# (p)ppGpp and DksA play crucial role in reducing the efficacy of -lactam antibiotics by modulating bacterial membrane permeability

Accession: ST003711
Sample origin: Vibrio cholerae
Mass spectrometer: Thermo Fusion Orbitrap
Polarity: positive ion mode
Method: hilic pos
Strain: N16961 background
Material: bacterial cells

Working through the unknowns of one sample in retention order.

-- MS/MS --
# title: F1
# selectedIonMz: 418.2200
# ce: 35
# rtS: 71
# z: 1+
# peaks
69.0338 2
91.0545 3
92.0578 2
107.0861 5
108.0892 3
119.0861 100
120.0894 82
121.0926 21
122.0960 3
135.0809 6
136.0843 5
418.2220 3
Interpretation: Unknown.

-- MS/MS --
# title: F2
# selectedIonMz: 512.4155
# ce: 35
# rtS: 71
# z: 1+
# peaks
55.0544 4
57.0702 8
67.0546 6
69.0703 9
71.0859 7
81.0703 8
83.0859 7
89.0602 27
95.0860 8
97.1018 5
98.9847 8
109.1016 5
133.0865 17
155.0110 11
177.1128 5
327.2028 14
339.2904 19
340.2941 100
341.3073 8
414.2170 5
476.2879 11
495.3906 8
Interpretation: Composition C26H58NO8+; not identified further. A better scan would help confirm this. Some main peaks are unassigned, so the spectrum may be mixed.

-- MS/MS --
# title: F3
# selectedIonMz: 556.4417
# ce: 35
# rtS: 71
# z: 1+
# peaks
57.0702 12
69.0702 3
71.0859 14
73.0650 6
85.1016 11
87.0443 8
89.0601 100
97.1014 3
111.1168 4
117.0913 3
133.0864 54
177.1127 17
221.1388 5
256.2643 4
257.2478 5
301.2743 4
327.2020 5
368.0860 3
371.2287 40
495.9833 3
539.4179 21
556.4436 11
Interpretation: [M+NH4]+ of C28H58O9; a weak lead is Octaethylene glycol monododecyl ether, CCCCCCCCCCCCOCCOCCOCCOCCOCCOCCOCCOCCO or something close to it. Confidence 0.64.
Peak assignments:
  556.4436 precursor
  539.4179 C28H59O9+ (loss of NH3)
  371.2287 C16H35O9+
  327.2020 C14H31O8+
  301.2743 C18H37O3+
  257.2478 C16H33O2+
  221.1388 C10H21O5+
  177.1127 C8H17O4+
  133.0864 C6H13O3+
  111.1168 C8H15+
  89.0601 C4H9O2+
  87.0443 C4H7O2+
  85.1016 C6H13+
  73.0650 C4H9O+
  71.0859 C5H11+
  57.0702 C4H9+
Structure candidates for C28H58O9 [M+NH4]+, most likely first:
  0.64 Octaethylene glycol monododecyl ether, CCCCCCCCCCCCOCCOCCOCCOCCOCCOCCOCCOCCO
  0.03 CC(C)CC(C)CC(CC(C)C)OCCOCCOCCOCCOCCOCCOCCOCCO
  0.33 something else

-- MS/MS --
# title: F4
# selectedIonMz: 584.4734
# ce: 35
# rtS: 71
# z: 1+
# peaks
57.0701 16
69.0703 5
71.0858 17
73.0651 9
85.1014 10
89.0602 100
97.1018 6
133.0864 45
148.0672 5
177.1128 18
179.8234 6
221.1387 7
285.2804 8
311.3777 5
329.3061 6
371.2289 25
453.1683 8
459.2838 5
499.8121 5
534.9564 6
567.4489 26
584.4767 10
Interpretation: [M+NH4]+ of C30H62O9; a weak lead is CCCCCCCCCCCCCCOCCOCCOCCOCCOCCOCCOCCOCCO or something close to it. Likely class: Organooxygen compounds. Confidence 0.69.
Peak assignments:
  584.4767 precursor
  567.4489 C30H63O9+ (loss of NH3)
  371.2289 C16H35O9+
  285.2804 C18H37O2+
  221.1387 C10H21O5+
  177.1128 C8H17O4+
  133.0864 C6H13O3+
  97.1018 C7H13+
  89.0602 C4H9O2+
  85.1014 C6H13+
  73.0651 C4H9O+
  71.0858 C5H11+
  69.0703 C5H9+
  57.0701 C4H9+
Structure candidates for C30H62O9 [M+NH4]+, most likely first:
  0.69 CCCCCCCCCCCCCCOCCOCCOCCOCCOCCOCCOCCOCCO
  0.31 something else

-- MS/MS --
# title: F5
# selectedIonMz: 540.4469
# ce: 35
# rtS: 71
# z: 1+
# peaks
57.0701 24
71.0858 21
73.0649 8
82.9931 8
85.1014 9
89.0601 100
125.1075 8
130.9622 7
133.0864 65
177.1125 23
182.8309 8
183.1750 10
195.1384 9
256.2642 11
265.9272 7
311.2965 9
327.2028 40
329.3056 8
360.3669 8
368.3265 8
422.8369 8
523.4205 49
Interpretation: [M+NH4]+ of C28H58O8; a weak lead is CCCCCCCCCCCCCCOCCOCCOCCOCCOCCOCCOCCO or something close to it. Confidence 0.51.
Peak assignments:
  327.2028 C14H31O8+
  256.2642 C16H34NO+
  195.1384 C12H19O2+
  183.1750 C12H23O+
  85.1014 C6H13+
  73.0649 C4H9O+
  71.0858 C5H11+
  57.0701 C4H9+
Structure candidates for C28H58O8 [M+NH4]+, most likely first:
  0.34 CCCCCCCCCCCCCCOCCOCCOCCOCCOCCOCCOCCO
  0.66 something else

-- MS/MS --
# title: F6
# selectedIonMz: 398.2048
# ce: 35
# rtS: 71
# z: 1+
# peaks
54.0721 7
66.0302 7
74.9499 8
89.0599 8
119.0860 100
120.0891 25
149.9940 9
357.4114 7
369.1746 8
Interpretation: Composition C24H29O5+; not identified further. The selected precursor is its M+1 isotope peak. Confidence 0.94.

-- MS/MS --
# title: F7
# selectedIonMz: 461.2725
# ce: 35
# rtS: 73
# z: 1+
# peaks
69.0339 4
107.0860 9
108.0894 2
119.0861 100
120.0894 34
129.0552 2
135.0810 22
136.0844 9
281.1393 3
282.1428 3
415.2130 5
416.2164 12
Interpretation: Tentative composition C19H37N6O7+. This spectrum alone may not be enough to confirm it. Confidence 0.67.
Peak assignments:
  416.2164 C17H30N5O7+ (loss of C2H7N)
  135.0810 C9H11O+
  119.0861 C9H11+
  107.0860 C8H11+
  69.0339 C4H5O+
Structure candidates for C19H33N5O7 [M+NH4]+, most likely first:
  0.10 CC(=O)NC(C)C(=O)NC(C)C(=O)NC(C)C(=O)NC(C(=O)NC(C)C(=O)O)C(C)C (in silico)
  0.90 something else

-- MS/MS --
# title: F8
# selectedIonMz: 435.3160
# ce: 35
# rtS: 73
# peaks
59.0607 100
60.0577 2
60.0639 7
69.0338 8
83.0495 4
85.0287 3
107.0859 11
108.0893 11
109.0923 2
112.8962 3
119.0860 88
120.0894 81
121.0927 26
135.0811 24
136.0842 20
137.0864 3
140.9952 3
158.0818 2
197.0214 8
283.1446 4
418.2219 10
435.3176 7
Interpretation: Unknown. The spectrum may be mixed.

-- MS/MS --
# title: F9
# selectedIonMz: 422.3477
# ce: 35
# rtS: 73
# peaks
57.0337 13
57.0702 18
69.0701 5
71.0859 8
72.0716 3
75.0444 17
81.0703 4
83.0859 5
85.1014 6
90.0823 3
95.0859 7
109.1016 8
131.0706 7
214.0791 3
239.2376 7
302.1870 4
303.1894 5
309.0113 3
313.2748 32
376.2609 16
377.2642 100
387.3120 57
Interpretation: C22H48NO6+; most likely C22H44O6 as [M+NH4]+. No structure assigned. Confidence 1.00.
Peak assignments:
  387.3120 C22H43O5+ (loss of H2O + NH3)
  313.2748 C19H37O3+
  131.0706 C6H11O3+
  109.1016 C8H13+
  95.0859 C7H11+
  85.1014 C6H13+
  83.0859 C6H11+
  81.0703 C6H9+
  75.0444 C3H7O2+
  71.0859 C5H11+
  69.0701 C5H9+
  57.0702 C4H9+
  57.0337 C3H5O+
Structure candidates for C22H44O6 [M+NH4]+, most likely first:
  0.43 [3-(2,3-dihydroxypropoxy)-2-hydroxypropyl] hexadecanoate, CCCCCCCCCCCCCCCC(=O)OCC(O)COCC(O)CO
  0.05 [2-(2,3-dihydroxypropoxy)-3-hydroxypropyl] hexadecanoate, CCCCCCCCCCCCCCCC(=O)OCC(CO)OCC(O)CO
  0.04 CCCCCCCCCCCCCCCC(=O)OC(CO)COCC(O)CO (in silico)
  0.04 CC(C)CCCCCCCCCCCCC(=O)OCC(O)COCC(O)CO
  0.44 something else

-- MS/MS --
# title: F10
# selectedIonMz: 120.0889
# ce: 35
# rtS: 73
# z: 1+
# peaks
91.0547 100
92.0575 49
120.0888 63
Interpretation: Composition C9H11+; not identified further. The selected precursor is its M+1 isotope peak. Confidence 0.98.

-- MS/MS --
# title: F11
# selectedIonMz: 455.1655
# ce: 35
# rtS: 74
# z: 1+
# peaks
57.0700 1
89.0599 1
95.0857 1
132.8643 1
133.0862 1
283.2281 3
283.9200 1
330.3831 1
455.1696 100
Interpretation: Candidate ion formulas, none certain: C22H32O6PS+ (score 0.08, explains 67%).

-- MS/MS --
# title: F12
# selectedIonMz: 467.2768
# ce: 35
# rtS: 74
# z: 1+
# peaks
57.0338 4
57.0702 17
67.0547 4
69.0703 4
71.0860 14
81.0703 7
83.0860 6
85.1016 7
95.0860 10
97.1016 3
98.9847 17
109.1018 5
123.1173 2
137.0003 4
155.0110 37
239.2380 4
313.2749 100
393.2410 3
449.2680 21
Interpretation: Tentative composition C22H44O8P+. Confidence 0.68.
Peak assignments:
  449.2680 C22H42O7P+ (loss of H2O)
  313.2749 C19H37O3+
  155.0110 C3H8O5P+
  109.1018 C8H13+
  98.9847 H4O4P+
  95.0860 C7H11+
  85.1016 C6H13+
  83.0860 C6H11+
  81.0703 C6H9+
  71.0860 C5H11+
  57.0702 C4H9+
  57.0338 C3H5O+

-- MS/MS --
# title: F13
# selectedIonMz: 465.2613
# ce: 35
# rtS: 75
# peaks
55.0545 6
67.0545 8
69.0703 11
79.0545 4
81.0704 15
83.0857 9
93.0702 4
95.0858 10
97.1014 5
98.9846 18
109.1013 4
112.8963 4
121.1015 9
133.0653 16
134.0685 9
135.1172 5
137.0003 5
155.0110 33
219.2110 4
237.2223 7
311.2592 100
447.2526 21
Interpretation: Likely the lipid LPG 16:1 (C22H43O9P, [M+H-H2O]+). Another ion of the same compound would help confirm this. Confidence 0.86.
Peak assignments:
  447.2526 C22H40O7P+ (loss of H2O)
  311.2592 C19H35O3+
  237.2223 C16H29O+
  155.0110 C3H8O5P+
  137.0003 C3H6O4P+
  135.1172 C10H15+
  133.0653 C9H9O+
  121.1015 C9H13+
  109.1013 C8H13+
  98.9846 H4O4P+
  97.1014 C7H13+
  95.0858 C7H11+
  83.0857 C6H11+
  81.0704 C6H9+
  79.0545 C6H7+
  69.0703 C5H9+
  67.0545 C5H7+
  55.0545 C4H7+

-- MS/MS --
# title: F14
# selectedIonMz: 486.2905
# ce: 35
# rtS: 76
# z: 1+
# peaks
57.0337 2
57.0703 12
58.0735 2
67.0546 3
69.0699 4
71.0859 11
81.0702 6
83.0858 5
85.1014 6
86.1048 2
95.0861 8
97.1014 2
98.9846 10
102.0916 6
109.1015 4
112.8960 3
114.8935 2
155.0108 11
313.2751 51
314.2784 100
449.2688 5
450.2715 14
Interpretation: Composition C22H46O9P+; not identified further. The selected precursor is its M+1 isotope peak.

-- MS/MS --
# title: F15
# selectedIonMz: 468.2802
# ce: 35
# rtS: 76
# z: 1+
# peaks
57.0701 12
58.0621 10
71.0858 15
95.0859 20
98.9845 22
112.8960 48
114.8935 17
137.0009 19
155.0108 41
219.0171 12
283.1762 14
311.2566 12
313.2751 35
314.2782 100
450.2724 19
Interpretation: Mass differences fit H2O to 450.2724.

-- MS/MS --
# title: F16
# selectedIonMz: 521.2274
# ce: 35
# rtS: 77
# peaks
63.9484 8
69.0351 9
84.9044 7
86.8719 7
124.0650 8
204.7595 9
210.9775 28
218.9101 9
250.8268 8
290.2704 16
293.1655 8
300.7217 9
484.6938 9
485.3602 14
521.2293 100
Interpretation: Composition C22H43KO9P+; not identified further. Another ion of the same compound would help confirm this.

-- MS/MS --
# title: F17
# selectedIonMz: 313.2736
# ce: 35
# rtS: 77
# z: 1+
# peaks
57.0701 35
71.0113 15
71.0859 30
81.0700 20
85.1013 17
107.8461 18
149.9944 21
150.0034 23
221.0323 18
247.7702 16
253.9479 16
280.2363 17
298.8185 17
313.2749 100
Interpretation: Tentative composition C19H37O3+.

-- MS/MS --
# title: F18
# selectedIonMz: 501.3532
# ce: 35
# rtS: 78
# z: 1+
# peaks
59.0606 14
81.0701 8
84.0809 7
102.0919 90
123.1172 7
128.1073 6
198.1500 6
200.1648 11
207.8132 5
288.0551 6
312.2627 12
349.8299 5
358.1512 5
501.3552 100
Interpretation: Candidate ion formulas, none certain: C26H49N2O7+ (score 0.68, explains 70%). Under C26H49N2O7+: fragments: 200.1648 C11H22NO2+, 198.1500 C11H20NO2+, 128.1073 C7H14NO+, 123.1172 C9H15+, 102.0919 C5H12NO+, 84.0809 C5H10N+, 81.0701 C6H9+, 59.0606 C2H7N2+.

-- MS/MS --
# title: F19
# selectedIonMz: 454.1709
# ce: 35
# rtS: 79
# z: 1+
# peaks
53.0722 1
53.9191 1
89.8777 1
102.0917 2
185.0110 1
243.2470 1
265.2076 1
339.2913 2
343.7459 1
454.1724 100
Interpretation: Tentative composition C24H30KO6+. The selected precursor is its M+1 isotope peak.

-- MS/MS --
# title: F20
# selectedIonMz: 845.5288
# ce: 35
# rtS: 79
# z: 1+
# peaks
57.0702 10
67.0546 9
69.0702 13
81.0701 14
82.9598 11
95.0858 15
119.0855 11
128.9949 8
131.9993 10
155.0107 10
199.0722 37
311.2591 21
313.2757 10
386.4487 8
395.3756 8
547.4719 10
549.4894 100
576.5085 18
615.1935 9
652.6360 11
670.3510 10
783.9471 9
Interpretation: No confident match or formula.

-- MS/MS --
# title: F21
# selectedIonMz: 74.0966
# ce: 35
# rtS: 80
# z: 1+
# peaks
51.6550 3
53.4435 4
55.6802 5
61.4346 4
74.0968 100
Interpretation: Tentative composition C4H12N+. A better scan would help confirm this.

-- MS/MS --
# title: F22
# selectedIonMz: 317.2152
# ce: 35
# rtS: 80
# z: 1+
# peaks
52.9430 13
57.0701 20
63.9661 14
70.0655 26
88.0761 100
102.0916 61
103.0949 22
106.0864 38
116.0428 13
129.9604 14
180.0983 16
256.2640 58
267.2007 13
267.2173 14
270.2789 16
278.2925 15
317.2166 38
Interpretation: C16H30NO5+; most likely C16H29NO5 as [M+H]+. No structure assigned. The selected precursor is its M+1 isotope peak. Confidence 0.85.
